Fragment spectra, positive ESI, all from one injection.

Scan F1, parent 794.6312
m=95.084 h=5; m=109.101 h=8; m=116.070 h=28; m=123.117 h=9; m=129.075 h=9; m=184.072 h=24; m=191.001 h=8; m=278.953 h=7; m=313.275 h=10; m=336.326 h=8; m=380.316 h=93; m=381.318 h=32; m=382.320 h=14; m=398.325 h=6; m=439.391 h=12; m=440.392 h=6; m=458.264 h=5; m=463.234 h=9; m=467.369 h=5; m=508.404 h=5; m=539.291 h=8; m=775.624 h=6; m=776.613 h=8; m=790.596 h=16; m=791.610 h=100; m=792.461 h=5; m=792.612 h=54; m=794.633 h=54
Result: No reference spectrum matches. No confident formula. By mass alone: 123.117 C9H15+, 116.070 C5H10NO2+, 109.101 C8H13+. It comes off at 7.4 min.

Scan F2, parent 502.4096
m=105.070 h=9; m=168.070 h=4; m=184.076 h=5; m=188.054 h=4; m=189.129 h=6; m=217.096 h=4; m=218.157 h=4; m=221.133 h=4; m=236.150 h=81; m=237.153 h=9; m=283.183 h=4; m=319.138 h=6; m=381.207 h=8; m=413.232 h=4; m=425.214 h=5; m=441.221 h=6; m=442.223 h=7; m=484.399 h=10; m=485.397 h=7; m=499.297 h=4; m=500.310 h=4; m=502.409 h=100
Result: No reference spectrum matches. Ranked ion formulas (unconfirmed): C28H56NO6+ 0.86. Top candidate: [M+H]+ of C28H55NO6. Under C28H56NO6+: assigned ions: 484.399 C28H54NO5+, 236.150 C10H22NO5+, 221.133 C17H17+, 105.070 C8H9+. Neutral losses: H2O to 484.399. It comes off at 7.2 min.

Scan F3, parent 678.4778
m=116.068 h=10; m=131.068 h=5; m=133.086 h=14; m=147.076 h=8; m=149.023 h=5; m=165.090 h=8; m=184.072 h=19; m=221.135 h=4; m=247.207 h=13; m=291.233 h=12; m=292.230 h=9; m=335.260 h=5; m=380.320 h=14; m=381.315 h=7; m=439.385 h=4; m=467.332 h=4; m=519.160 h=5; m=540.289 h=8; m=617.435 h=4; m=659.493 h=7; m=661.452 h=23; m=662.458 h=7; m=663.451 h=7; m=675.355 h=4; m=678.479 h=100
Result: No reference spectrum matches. No confident formula. Neutral losses: NH3 to 661.452. By mass alone: 147.076 C5H11N2O3+, 133.086 C6H13O3+. It comes off at 6.1 min.

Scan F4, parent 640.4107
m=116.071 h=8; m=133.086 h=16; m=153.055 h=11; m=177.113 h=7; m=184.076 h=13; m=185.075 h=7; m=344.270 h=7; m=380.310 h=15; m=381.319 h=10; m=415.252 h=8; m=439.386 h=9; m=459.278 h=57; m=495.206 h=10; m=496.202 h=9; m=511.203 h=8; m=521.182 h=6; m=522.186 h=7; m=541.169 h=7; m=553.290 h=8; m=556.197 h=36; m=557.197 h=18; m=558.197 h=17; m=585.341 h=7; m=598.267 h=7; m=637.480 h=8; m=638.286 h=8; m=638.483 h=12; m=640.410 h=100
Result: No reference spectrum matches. No confident formula. By mass alone: 153.055 C8H9O3+, 133.086 C6H13O3+, 116.071 C5H10NO2+. It comes off at 6.3 min.

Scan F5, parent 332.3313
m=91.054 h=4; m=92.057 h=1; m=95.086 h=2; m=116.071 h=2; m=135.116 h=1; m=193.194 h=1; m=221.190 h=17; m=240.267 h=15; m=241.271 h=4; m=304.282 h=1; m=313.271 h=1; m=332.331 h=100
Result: Ion formula C23H42N+; adduct and structure open. A better scan would help confirm this. It comes off at 6.2 min.

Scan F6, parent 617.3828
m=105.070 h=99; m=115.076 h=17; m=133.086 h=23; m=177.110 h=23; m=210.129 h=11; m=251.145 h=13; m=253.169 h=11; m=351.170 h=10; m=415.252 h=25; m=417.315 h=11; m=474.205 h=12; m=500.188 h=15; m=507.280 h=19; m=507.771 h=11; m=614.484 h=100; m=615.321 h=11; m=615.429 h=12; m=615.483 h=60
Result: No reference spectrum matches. No confident formula. By mass alone: 133.086 C6H13O3+, 105.070 C8H9+. It comes off at 6.9 min.

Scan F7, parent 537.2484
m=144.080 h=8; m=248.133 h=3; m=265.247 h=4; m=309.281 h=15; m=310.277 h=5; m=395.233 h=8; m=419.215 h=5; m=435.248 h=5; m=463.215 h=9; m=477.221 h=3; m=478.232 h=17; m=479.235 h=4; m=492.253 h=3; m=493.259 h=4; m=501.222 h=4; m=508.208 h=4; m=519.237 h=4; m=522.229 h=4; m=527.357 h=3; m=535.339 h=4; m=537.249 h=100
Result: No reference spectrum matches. No confident formula. Neutral losses: H2O to 519.237, CO2 to 493.259. It comes off at 8.2 min.

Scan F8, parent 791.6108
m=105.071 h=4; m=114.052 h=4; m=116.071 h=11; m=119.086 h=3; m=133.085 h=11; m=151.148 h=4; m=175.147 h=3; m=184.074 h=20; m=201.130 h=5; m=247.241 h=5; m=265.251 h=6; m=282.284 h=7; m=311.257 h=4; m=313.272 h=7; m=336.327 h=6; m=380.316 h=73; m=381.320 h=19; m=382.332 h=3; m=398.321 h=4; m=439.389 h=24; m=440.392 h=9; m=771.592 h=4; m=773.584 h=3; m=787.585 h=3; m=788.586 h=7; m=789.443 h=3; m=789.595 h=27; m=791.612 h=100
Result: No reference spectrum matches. No confident formula. By mass alone: 151.148 C11H19+, 116.071 C5H10NO2+. It comes off at 7.0 min.

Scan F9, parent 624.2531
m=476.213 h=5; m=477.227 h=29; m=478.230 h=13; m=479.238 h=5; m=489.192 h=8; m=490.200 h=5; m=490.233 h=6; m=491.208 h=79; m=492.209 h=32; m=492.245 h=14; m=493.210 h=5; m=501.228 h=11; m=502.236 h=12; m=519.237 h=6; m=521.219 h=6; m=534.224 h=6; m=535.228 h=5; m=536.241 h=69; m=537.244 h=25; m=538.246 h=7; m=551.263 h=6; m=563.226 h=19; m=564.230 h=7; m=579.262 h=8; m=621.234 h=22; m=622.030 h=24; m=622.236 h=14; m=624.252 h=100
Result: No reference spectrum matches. Ranked ion formulas (unconfirmed): C30H39N3NaO10+ 0.11. It comes off at 8.0 min.

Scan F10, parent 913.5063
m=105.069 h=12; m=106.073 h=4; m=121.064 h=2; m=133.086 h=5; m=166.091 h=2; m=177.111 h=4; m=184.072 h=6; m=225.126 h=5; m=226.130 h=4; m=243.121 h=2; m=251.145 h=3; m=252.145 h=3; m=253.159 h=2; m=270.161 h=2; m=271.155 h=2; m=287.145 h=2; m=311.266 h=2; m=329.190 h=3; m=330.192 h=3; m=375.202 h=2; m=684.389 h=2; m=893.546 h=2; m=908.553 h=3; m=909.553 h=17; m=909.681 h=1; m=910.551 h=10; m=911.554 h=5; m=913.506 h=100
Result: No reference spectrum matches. No confident formula. By mass alone: 133.086 C6H13O3+, 105.069 C8H9+. It comes off at 7.2 min.

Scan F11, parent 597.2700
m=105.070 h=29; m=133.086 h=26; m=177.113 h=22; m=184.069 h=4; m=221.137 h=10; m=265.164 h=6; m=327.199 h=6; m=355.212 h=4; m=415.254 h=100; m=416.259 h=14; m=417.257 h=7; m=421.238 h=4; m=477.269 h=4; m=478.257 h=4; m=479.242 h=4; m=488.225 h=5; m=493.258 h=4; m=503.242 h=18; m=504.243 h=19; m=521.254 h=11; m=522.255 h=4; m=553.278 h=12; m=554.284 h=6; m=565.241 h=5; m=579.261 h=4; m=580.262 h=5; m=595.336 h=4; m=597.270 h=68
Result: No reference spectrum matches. No confident formula. By mass alone: 133.086 C6H13O3+, 105.070 C8H9+. It comes off at 7.0 min.

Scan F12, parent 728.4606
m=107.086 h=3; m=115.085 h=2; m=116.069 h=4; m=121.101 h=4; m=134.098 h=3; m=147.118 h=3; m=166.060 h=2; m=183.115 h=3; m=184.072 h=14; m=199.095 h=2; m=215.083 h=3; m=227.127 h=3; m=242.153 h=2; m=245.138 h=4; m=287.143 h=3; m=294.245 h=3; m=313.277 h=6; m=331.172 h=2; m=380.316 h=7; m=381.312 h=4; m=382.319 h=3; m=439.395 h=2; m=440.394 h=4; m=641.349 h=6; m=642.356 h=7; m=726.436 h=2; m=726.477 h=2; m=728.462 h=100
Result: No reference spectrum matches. No confident formula. By mass alone: 121.101 C9H13+, 107.086 C8H11+. It comes off at 6.1 min.

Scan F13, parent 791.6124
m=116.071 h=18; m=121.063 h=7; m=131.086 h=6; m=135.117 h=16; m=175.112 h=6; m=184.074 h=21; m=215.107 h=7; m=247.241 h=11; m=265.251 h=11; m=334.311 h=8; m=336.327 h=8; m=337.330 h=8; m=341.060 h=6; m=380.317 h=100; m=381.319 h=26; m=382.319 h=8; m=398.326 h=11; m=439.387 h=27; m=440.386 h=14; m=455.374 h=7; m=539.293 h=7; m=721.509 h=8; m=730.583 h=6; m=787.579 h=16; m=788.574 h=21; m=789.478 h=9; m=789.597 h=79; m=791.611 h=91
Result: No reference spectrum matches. No confident formula. By mass alone: 135.117 C10H15+, 131.086 C10H11+, 116.071 C5H10NO2+. It comes off at 7.5 min.

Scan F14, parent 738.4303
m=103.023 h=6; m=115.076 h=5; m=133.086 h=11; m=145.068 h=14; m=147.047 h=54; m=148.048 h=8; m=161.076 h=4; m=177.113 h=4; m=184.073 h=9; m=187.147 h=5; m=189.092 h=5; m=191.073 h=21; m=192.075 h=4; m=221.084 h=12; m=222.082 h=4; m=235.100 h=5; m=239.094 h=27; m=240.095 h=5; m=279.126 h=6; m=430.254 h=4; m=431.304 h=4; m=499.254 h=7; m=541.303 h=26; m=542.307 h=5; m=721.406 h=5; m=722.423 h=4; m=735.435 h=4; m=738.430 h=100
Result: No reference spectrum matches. No confident formula. By mass alone: 133.086 C6H13O3+, 115.076 C6H11O2+. It comes off at 6.8 min.

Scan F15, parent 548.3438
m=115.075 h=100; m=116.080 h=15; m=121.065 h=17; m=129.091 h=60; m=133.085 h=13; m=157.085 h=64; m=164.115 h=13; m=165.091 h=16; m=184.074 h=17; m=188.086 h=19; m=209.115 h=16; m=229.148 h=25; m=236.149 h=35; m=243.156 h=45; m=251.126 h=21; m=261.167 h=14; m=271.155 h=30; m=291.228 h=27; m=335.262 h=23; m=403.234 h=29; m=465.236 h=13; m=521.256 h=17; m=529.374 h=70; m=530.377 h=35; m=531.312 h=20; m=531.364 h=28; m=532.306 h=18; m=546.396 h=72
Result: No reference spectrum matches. No confident formula. By mass alone: 129.091 C7H13O2+, 121.065 C8H9O+. It comes off at 6.3 min.

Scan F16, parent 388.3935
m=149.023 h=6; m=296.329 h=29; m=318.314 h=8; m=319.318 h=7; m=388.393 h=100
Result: [M]+ of C27H50N; probably N-Benzyldimethylstearyl ammonium, CCCCCCCCCCCCCCCCCC[N+](C)(C)Cc1ccccc1 or a near isomer. It comes off at 8.2 min.

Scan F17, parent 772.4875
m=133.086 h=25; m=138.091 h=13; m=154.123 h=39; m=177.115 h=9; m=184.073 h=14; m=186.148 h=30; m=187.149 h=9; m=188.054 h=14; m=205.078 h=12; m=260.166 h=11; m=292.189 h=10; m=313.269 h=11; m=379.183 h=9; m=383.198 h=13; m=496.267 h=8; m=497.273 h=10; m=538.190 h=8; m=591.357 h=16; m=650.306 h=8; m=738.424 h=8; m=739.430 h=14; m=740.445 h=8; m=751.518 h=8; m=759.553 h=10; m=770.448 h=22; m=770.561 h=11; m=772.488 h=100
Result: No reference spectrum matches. No confident formula. By mass alone: 154.123 C9H16NO+, 133.086 C6H13O3+. It comes off at 6.2 min.

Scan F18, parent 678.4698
m=121.104 h=6; m=181.122 h=6 (C11H17O2+); m=184.072 h=100 (C9H12O4+•); m=185.078 h=10; m=235.102 h=9; m=242.153 h=9; m=380.318 h=26; m=430.252 h=13; m=432.260 h=7; m=497.277 h=5; m=553.163 h=6; m=675.455 h=5; m=676.437 h=10; m=676.493 h=7; m=678.465 h=43 (C35H69NO9P+ (precursor))
Result: Ion formula C35H69NO9P+; adduct and structure open. Class: Glycerophospholipids. A better scan would help confirm this. It comes off at 6.9 min.

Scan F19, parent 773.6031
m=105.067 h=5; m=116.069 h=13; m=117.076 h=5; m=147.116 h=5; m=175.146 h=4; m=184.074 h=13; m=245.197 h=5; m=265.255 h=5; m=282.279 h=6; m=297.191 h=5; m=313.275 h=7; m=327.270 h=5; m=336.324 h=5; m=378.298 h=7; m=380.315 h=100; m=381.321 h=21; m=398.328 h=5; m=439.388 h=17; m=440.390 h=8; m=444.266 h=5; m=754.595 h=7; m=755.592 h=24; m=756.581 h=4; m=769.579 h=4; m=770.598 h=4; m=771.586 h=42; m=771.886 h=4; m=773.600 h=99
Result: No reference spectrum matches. No confident formula. Neutral losses: H2O to 755.592. By mass alone: 147.116 C11H15+. It comes off at 8.0 min.

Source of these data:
Organism or sample type: Cyanobacteria
Acquired on: maXis
Title: Cyanobacteria Plate 32 33 34
Accession: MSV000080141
